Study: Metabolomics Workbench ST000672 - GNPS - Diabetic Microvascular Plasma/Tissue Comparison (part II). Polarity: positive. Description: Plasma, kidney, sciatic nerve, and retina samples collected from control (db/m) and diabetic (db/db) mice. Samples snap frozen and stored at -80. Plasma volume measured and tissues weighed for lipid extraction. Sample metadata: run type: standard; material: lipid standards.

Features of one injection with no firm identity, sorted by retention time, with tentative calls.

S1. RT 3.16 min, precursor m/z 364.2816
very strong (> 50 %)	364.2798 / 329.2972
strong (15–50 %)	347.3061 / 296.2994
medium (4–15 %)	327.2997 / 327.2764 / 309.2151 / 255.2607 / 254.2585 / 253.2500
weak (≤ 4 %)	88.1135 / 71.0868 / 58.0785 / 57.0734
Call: Tentative composition C20H39NNaO3+. This ion alone may not settle the call. Much of the strong signal is not assigned to this ion.

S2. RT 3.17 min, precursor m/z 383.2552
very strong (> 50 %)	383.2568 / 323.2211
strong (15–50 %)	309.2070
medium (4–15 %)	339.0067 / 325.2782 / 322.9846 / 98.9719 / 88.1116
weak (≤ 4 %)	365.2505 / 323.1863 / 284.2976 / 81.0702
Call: Ion formula C20H40KO4+; adduct and structure open. This ion alone may not settle the call.

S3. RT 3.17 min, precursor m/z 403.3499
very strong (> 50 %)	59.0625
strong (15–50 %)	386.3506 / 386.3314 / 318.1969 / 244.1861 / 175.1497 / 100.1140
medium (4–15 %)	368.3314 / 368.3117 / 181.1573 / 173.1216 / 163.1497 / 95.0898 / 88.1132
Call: Losses from the precursor: H2O + NH3 to 368.3117. Fragments with one fitting formula: 163.1497 C12H19+, 88.1132 C5H14N+.

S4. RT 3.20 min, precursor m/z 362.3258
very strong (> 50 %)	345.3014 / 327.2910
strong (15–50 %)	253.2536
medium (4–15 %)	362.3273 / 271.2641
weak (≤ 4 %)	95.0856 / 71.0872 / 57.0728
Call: Probably MG 17:0, C20H40O4, as [M+NH4]+.
Peaks: m/z 362.3273 precursor; m/z 345.3014 C20H41O4+ loss of NH3; m/z 327.2910 C20H39O3+ loss of H2O + NH3; m/z 271.2641 C17H35O2+ loss of C3H9NO2; m/z 253.2536 C17H33O+ loss of C3H11NO3

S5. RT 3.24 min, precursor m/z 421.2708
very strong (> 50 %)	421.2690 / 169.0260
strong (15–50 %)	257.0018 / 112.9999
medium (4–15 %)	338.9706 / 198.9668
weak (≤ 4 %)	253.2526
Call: Tentative formulas, best first: C21H42O6P+ (43% of fragment height).

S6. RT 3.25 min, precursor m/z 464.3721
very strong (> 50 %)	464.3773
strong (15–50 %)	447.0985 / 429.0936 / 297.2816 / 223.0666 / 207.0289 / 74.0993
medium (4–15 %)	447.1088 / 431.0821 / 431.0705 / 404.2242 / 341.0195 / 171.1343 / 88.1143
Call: Reads as siloxane background ion.

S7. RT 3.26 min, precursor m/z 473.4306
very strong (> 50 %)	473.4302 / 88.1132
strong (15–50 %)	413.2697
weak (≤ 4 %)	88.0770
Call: Fragments with one fitting formula: 88.1132 C5H14N+. Tentative formulas, best first: C27H57N2O4+ (42% of fragment height).

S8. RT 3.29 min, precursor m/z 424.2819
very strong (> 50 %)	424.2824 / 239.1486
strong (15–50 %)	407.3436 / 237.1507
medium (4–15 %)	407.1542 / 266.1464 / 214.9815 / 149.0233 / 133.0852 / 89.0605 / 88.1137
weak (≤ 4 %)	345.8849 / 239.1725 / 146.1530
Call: Fragments with one fitting formula: 89.0605 C4H9O2+, 88.1137 C5H14N+. Possible markers: 89.0605 (polyethylene glycol unit).

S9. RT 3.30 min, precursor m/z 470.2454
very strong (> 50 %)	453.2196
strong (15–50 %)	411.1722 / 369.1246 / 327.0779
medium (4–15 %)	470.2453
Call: C27H37NO4P+; most likely C27H33O4P as [M+NH4]+. No structure assigned.
Ranked candidates for C27H33O4P [M+NH4]+: Tris(4-isopropylphenyl) phosphate, CC(C)c1ccc(OP(=O)(Oc2ccc(C(C)C)cc2)Oc2ccc(C(C)C)cc2)cc1, p=0.30; Tris(2-isopropylphenyl) phosphate, CC(C)c1ccccc1OP(=O)(Oc1ccccc1C(C)C)Oc1ccccc1C(C)C, p=0.20; tris(3-propan-2-ylphenyl) phosphate, CC(C)c1cccc(OP(=O)(Oc2cccc(C(C)C)c2)Oc2cccc(C(C)C)c2)c1, p=0.06; other, p=0.44
Peaks: m/z 470.2453 precursor; m/z 453.2196 C27H34O4P+ loss of NH3; m/z 411.1722 C24H28O4P+ loss of C3H9N; m/z 369.1246 C21H22O4P+ loss of C6H15N; m/z 327.0779 C18H16O4P+ loss of C9H21N

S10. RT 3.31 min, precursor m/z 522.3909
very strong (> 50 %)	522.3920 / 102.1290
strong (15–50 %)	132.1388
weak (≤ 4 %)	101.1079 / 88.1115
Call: Tentative composition C27H57NO6P+.
Peaks: m/z 522.3920 precursor; m/z 132.1388 C7H18NO+; m/z 102.1290 C6H16N+

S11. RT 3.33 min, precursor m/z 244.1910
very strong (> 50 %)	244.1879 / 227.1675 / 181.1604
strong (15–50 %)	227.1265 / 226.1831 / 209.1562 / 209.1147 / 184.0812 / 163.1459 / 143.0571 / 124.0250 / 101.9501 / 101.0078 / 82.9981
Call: Losses from the precursor: H2O + NH3 to 209.1562.

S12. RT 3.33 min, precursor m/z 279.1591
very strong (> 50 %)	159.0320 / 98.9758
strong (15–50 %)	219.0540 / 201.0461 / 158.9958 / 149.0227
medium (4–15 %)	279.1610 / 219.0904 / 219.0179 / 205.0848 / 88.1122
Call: Tentative composition C16H23O4+. Possibly formed in the source. Much of the strong signal is not assigned to this ion.

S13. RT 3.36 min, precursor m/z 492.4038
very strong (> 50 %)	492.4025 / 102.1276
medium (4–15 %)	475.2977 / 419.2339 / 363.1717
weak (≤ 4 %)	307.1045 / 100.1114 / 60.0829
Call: Tentative composition C30H54NO4+. A better scan would help confirm this.

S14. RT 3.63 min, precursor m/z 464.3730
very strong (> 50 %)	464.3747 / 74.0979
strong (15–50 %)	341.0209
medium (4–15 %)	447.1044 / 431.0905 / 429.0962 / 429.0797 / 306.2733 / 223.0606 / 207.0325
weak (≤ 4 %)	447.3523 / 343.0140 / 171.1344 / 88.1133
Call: Tentative composition C28H50NO4+. A better scan would help confirm this.

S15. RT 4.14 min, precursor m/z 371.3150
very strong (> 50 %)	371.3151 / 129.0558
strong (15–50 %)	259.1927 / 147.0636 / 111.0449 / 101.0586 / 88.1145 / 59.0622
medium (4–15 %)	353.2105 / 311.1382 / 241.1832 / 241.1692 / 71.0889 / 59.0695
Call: Tentatively Di(2-ethylhexyl) adipate, CCCCC(CC)COC(=O)CCCCC(=O)OCC(CC)CCCC (C22H42O4, [M+H]+). Class: Fatty Acyls. A better scan would help confirm this.
Ranked candidates for C22H42O4 [M+H]+: Di(2-ethylhexyl) adipate, CCCCC(CC)COC(=O)CCCCC(=O)OCC(CC)CCCC, p=0.64; Dioctyl adipate, CCCCCCCCOC(=O)CCCCC(=O)OCCCCCCCC, p=0.09; other, p=0.27
Peaks: m/z 371.3151 precursor; m/z 259.1927 C14H27O4+ loss of C8H16; m/z 129.0558 C6H9O3+; m/z 111.0449 C6H7O2+; m/z 101.0586 C5H9O2+

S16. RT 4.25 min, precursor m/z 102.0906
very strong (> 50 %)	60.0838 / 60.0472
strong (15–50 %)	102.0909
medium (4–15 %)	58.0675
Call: Tentative composition C5H12NO+.

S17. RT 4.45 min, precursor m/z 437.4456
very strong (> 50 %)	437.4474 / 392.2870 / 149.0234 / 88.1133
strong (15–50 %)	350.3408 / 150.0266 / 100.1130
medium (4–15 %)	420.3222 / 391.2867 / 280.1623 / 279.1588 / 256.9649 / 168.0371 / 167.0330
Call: Tentative composition C28H57N2O+. A better scan would help confirm this.

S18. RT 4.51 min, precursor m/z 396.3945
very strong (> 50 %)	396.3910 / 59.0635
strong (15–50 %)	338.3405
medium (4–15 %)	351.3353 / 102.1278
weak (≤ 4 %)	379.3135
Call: Tentative composition C24H50N3O+. This ion alone may not settle the call.

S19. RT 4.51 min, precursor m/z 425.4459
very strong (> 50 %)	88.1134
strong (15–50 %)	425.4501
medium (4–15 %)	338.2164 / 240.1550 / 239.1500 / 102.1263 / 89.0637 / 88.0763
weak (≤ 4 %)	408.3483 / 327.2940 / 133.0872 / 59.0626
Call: Fragments with one fitting formula: 102.1263 C6H16N+, 88.1134 C5H14N+, 88.0763 C4H10NO+. Tentative formulas, best first: C27H57N2O+ (43% of fragment height).

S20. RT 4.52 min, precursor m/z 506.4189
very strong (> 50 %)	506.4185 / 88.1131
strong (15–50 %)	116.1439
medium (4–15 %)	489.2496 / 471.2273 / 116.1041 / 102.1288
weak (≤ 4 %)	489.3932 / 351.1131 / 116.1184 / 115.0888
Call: Fragments with one fitting formula: 116.1439 C7H18N+, 102.1288 C6H16N+, 88.1131 C5H14N+. Tentative formulas, best first: C31H56NO4+ (62% of fragment height).

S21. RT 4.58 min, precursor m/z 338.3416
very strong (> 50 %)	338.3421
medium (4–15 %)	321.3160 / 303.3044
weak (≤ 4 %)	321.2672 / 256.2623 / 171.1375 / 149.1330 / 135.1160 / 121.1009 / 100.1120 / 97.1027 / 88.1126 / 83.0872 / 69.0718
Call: Tentatively the lipid FA 22:1 amide (C22H43NO, [M+H]+).
Peaks: m/z 338.3421 precursor; m/z 321.3160 C22H41O+ loss of NH3; m/z 303.3044 C22H39+ loss of H2O + NH3; m/z 256.2623 C16H34NO+ loss of C6H10; m/z 149.1330 C11H17+ loss of C11H27NO; m/z 135.1160 C10H15+; m/z 121.1009 C9H13+; m/z 100.1120 C6H14N+; m/z 97.1027 C7H13+; m/z 88.1126 C5H14N+; m/z 83.0872 C6H11+

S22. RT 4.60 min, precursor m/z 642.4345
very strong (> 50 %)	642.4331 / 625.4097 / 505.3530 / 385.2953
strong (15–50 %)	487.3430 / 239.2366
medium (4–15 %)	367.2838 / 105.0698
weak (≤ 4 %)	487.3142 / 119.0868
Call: Losses from the precursor: NH3 to 625.4097. Tentative formulas, best first: C38H60NO7+ (86% of fragment height). If C38H60NO7+: peaks explained: 625.4097 C38H57O7+, 505.3530 C30H49O6+, 487.3430 C30H47O5+, 385.2953 C22H41O5+, 367.2838 C22H39O4+, 239.2366 C16H31O+, 105.0698 C8H9+.

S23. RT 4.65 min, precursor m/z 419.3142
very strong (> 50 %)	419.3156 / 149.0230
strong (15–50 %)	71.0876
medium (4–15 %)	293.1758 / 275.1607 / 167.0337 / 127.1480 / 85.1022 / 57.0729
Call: [M+H]+ of C26H42O4; probably Diisononyl phthalate, CC(C)CCCCCCOC(=O)c1ccccc1C(=O)OCCCCCCC(C)C or a near isomer. Class: Benzene and substituted derivatives.
Ranked candidates for C26H42O4 [M+H]+: Diisononyl phthalate, CC(C)CCCCCCOC(=O)c1ccccc1C(=O)OCCCCCCC(C)C, p=0.76; Bis(3,5,5-trimethylhexyl) phthalate, CC(CCOC(=O)c1ccccc1C(=O)OCCC(C)CC(C)(C)C)CC(C)(C)C, p=0.08; other, p=0.16
Peaks: m/z 419.3156 precursor; m/z 293.1758 C17H25O4+ loss of C9H18; m/z 167.0337 C8H7O4+; m/z 149.0230 C8H5O3+; m/z 127.1480 C9H19+; m/z 85.1022 C6H13+

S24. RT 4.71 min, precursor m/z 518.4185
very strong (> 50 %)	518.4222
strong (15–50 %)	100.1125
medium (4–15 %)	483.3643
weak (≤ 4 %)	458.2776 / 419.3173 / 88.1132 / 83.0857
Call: Tentative formulas, best first: C32H56NO4+ (72% of fragment height). If C32H56NO4+: peaks explained: 419.3173 C26H43O4+, 100.1125 C6H14N+, 88.1132 C5H14N+, 83.0857 C6H11+.

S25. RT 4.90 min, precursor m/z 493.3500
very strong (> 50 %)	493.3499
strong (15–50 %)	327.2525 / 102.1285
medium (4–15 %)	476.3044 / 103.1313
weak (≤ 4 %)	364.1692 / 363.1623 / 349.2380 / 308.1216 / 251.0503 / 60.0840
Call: Ion formula C27H50NaO6+; adduct and structure open.

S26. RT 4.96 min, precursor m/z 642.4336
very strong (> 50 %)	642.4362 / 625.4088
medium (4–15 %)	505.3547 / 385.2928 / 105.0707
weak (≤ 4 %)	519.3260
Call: Tentative composition C38H60NO7+.
Ranked candidates for C38H56O7 [M+NH4]+: CCCCCCCCCCCCCCCC(=O)OCC(O)C1OC(c2ccc(C)cc2)OC2COC(c3ccc(C)cc3)OC21 (in silico), p=0.10; other, p=0.90
Peaks: m/z 642.4362 precursor; m/z 625.4088 C38H57O7+ loss of NH3; m/z 505.3547 C30H49O6+ loss of C8H11NO; m/z 385.2928 C22H41O5+; m/z 105.0707 C8H9+

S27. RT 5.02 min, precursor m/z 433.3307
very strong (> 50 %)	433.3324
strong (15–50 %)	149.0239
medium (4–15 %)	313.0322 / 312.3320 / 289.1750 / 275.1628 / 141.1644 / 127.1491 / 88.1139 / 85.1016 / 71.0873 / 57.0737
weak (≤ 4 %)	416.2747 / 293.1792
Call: Ion formula C27H45O4+; adduct and structure open. A better scan would help confirm this.
Peaks: m/z 433.3324 precursor; m/z 275.1628 C17H23O3+ loss of C10H22O; m/z 149.0239 C8H5O3+; m/z 141.1644 C10H21+; m/z 127.1491 C9H19+; m/z 85.1016 C6H13+; m/z 71.0873 C5H11+

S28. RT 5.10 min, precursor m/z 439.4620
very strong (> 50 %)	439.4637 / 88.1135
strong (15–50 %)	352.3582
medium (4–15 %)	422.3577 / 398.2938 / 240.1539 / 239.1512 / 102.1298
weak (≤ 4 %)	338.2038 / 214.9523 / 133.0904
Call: Ion formula C28H59N2O+; adduct and structure open. A better scan would help confirm this.
Peaks: m/z 439.4637 precursor; m/z 352.3582 C23H46NO+ loss of C5H13N; m/z 88.1135 C5H14N+

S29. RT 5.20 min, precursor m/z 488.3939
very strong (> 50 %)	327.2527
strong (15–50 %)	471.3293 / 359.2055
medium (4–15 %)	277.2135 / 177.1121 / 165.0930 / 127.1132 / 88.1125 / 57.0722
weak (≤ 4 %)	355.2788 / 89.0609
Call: Tentative composition C27H54NO6+.
Peaks: m/z 327.2527 C19H35O4+ loss of C8H19NO2; m/z 127.1132 C8H15O+
